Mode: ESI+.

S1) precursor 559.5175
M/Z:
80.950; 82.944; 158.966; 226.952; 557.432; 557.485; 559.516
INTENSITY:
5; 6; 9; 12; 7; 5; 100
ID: Likely inorganic or metal-containing ion. RT 724 s.

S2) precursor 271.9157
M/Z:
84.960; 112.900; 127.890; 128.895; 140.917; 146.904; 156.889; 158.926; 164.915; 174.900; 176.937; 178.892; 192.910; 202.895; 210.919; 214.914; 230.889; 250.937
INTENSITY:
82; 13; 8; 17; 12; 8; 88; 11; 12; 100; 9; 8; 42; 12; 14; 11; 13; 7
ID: Likely inorganic or metal-containing ion. RT 741 s.

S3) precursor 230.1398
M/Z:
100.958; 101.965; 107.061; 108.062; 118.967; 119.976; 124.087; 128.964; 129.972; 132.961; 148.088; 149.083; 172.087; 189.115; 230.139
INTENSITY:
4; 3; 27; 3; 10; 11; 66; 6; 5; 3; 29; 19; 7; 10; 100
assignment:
-; -; C6H7N2+; -; -; -; C6H10N3+; -; -; -; C8H10N3+ (loss of C4H6N2); C7H9N4+ (loss of C5H7N); C10H10N3+ (loss of C2H6N2); -; precursor
ID: Ion formula probably C12H16N5+. This scan alone may not settle the call. RT 734 s.

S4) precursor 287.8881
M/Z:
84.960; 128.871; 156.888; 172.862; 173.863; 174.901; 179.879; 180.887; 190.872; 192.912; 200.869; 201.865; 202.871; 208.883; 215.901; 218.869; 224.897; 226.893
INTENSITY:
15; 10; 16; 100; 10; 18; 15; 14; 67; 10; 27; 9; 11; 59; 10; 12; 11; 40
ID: Likely inorganic or metal-containing ion. RT 738 s.

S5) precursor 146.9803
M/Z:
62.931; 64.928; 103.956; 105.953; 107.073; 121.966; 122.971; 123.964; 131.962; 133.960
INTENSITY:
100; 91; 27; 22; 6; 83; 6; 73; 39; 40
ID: Likely inorganic or metal-containing ion. RT 728 s.

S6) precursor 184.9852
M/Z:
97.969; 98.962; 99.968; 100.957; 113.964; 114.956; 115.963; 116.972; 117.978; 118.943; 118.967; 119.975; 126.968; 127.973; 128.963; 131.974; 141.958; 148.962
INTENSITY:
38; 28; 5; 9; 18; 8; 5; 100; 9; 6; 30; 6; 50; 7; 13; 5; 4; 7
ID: Likely inorganic or metal-containing ion. RT 736 s.

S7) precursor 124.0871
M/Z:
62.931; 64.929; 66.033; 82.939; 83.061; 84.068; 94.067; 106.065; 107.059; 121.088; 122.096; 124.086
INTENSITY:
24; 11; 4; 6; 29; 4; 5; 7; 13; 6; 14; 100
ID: The ion is C6H10N3+. RT 729 s.

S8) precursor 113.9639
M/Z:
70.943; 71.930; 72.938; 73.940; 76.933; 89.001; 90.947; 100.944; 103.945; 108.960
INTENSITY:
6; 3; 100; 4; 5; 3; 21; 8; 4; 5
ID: Likely inorganic or metal-containing ion. RT 737 s.

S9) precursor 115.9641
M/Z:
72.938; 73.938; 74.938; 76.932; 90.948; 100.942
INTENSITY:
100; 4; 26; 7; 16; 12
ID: Likely inorganic or metal-containing ion. RT 736 s.

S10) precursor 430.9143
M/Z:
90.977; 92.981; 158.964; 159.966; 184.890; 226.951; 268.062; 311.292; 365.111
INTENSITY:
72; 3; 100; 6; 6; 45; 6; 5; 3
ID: Likely salt cluster ion: C6H6O12Na7+. RT 729 s.

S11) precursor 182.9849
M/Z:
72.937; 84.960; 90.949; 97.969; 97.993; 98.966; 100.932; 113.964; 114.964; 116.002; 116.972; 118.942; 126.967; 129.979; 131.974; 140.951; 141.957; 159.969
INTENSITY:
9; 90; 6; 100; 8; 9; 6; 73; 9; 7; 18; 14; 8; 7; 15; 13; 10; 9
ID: Likely inorganic or metal-containing ion. RT 748 s.

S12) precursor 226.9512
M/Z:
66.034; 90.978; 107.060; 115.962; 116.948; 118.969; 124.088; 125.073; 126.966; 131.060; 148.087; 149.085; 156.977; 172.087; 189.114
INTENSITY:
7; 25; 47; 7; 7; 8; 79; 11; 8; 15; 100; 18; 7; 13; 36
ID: Likely inorganic or metal-containing ion. This scan alone may not settle the call. RT 730 s.

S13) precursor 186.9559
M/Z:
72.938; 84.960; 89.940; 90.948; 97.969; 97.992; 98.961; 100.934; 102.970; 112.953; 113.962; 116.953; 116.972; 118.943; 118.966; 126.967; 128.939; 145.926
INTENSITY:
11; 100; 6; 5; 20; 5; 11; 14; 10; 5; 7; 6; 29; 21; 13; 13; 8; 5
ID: Likely inorganic or metal-containing ion. RT 743 s.

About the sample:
Sample origin: Acinonyx jubatus
Acquired on: maXis
Time: day 12 of diet change
Material: feces
Health: healthy
Project: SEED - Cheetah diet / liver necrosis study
Tags: cheetah, liver, diet, food, fecal
